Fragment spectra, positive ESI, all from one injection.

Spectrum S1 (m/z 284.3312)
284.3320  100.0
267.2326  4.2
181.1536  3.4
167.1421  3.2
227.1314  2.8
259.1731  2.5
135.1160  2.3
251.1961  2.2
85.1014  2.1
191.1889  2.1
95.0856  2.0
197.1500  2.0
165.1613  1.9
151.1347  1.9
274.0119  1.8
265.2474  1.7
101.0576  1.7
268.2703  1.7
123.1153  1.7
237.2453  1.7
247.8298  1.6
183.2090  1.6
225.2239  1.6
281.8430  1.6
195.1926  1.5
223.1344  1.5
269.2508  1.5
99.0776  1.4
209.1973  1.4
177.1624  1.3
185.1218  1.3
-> Tentative composition C19H42N+. tR 6.6 min.

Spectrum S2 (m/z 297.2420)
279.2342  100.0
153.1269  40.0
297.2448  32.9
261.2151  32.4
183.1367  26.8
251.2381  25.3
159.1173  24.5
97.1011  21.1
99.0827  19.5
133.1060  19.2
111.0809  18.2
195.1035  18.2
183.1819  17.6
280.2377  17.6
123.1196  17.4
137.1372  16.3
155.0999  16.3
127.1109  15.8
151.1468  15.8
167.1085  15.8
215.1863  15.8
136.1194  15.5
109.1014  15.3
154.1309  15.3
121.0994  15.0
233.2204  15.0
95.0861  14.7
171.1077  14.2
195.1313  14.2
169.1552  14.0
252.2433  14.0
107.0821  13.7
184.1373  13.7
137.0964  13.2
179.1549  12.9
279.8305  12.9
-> Tentative composition C18H33O3+. tR 6.6 min.

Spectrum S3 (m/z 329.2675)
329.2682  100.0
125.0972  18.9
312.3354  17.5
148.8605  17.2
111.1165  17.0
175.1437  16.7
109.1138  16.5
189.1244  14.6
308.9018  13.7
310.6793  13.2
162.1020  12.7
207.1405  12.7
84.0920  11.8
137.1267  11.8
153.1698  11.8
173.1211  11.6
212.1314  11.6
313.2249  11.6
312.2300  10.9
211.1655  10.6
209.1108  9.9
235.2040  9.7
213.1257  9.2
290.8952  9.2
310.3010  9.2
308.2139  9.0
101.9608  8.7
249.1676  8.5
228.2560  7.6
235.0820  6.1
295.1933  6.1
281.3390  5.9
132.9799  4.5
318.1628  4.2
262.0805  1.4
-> Fragments with one fitting formula: 162.1020 C9H12N3+, 111.1165 C8H15+. tR 6.6 min.

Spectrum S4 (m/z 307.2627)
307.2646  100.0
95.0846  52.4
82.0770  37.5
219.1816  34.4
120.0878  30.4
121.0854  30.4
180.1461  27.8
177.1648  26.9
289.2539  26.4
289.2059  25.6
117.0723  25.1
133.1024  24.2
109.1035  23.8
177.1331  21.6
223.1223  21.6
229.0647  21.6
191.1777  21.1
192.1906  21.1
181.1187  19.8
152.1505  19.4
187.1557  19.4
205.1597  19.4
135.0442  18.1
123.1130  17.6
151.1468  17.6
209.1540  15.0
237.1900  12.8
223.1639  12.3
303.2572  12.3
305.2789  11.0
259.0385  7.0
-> Tentative composition C20H35O2+. tR 6.7 min.

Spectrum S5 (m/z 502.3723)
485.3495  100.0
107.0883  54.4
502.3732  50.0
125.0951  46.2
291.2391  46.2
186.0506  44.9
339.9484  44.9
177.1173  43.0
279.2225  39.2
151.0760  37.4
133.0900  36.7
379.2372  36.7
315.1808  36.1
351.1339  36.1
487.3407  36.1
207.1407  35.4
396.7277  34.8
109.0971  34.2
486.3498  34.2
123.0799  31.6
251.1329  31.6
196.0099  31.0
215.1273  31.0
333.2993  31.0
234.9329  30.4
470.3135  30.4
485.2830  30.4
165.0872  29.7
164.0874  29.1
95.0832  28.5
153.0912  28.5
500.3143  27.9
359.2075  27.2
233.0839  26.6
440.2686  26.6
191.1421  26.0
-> Tentative composition C27H52NO7+. This scan alone may not settle the call. tR 6.7 min.

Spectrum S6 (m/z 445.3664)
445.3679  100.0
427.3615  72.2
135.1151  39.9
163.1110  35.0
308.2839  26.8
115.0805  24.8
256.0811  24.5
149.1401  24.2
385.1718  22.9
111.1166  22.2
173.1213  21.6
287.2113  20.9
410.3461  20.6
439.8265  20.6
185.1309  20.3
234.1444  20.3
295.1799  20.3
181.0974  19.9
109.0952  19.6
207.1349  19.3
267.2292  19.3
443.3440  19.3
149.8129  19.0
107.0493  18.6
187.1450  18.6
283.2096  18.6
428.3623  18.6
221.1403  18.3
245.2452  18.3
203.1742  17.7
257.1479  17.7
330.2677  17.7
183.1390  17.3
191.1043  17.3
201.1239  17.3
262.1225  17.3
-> Tentative composition C29H49O3+. This scan alone may not settle the call. Some main peaks are unassigned, so the spectrum may be mixed. tR 6.7 min.

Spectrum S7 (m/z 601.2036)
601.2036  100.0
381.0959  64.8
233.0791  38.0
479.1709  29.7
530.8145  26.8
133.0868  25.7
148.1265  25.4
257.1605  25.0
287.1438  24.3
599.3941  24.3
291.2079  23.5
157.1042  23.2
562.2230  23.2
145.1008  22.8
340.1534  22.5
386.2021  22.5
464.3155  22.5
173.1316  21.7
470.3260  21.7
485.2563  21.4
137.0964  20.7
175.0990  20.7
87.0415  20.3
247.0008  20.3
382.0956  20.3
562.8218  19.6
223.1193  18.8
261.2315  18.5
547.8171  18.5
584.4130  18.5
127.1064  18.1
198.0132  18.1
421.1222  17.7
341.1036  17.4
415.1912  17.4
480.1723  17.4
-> Fragments with one fitting formula: 145.1008 C11H13+, 137.0964 C9H13O+. tR 6.7 min.

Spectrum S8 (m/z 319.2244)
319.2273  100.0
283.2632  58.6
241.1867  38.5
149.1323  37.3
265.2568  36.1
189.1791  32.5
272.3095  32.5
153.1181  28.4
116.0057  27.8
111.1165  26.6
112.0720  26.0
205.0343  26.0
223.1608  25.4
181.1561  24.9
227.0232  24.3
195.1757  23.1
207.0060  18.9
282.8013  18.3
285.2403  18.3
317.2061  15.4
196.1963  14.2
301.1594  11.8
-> Fragments with one fitting formula: 149.1323 C11H17+, 111.1165 C8H15+. tR 6.7 min.

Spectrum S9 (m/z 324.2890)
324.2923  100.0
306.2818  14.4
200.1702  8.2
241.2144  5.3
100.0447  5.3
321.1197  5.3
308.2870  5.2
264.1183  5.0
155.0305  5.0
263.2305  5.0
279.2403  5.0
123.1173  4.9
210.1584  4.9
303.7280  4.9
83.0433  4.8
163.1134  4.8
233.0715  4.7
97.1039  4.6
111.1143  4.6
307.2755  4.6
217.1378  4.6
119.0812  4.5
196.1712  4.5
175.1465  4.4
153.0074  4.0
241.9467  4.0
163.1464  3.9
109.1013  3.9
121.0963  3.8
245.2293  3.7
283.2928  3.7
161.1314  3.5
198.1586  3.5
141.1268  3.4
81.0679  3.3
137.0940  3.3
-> Fragments with one fitting formula: 123.1173 C9H15+, 119.0812 C4H11N2O2+, 109.1013 C8H13+. tR 6.7 min.

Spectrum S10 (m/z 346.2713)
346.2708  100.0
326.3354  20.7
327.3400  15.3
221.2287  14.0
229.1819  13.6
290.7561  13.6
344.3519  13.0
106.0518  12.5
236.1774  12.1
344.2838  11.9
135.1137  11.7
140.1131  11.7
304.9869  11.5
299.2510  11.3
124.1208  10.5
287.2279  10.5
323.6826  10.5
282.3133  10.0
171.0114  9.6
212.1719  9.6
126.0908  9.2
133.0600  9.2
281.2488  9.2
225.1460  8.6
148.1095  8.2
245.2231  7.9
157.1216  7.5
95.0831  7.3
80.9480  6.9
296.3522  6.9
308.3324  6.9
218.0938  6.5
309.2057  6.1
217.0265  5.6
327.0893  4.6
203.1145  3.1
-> Tentative composition C20H37NNaO2+. This ion alone may not settle the call. tR 6.7 min.

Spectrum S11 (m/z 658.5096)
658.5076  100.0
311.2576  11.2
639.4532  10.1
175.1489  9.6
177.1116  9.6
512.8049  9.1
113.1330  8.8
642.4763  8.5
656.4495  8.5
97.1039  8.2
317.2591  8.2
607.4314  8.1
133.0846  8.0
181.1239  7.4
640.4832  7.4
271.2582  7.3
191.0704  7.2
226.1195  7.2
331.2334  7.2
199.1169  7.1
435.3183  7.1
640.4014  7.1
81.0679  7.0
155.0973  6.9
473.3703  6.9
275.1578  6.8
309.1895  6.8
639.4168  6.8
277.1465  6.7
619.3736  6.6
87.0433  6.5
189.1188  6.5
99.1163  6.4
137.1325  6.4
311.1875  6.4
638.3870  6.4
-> Tentative composition C33H72NO11+. This scan alone may not settle the call. tR 6.8 min.

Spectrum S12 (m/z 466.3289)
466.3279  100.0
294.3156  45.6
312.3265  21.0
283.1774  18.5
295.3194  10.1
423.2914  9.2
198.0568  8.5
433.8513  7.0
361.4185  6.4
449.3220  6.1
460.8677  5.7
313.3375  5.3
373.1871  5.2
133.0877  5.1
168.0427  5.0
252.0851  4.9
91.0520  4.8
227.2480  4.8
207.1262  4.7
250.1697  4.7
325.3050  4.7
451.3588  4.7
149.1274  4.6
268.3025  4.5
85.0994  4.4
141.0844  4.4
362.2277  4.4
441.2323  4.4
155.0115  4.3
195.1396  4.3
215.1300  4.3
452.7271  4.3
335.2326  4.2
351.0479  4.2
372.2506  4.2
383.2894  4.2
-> Composition C23H49NO6P+; not identified further. tR 6.8 min.

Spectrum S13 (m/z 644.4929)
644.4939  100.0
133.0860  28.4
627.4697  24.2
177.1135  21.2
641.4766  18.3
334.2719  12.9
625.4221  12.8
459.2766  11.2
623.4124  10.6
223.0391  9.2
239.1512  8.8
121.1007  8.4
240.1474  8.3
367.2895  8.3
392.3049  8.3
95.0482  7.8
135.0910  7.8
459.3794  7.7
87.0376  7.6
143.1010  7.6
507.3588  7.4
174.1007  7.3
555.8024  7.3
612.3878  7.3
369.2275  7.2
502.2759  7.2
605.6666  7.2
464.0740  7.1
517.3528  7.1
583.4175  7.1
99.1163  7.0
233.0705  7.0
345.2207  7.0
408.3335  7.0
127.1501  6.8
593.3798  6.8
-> Tentative composition C32H70NO11+. This scan alone may not settle the call. tR 6.8 min.

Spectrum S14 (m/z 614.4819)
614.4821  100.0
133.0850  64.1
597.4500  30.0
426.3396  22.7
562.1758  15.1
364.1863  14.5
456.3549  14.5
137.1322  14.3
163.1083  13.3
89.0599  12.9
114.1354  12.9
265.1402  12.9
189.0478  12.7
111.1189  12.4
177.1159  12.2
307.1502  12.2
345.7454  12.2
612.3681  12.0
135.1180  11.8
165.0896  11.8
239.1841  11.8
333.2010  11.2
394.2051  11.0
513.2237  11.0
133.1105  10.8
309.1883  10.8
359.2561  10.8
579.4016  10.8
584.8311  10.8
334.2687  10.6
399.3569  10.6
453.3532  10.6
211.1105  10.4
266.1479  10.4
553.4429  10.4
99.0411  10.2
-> Tentative composition C31H68NO10+. This scan alone may not settle the call. tR 6.8 min.

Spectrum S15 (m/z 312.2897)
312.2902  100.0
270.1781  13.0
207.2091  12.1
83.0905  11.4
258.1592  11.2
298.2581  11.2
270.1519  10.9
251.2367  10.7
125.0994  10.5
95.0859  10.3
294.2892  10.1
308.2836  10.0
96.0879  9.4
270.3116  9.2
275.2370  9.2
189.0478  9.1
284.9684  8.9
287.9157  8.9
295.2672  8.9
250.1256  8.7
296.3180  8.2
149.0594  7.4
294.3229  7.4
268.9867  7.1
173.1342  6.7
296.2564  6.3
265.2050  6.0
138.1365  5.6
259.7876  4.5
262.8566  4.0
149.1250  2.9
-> Tentative composition C19H38NO2+. tR 6.8 min.

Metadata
Species: Homo sapiens
Acquired on: maXis
Clinical group: psoriasis
Material: skin swab
Extract: ethanol-water (1:1)
Method: C18 reverse phase, ESI positive, maXis
Title: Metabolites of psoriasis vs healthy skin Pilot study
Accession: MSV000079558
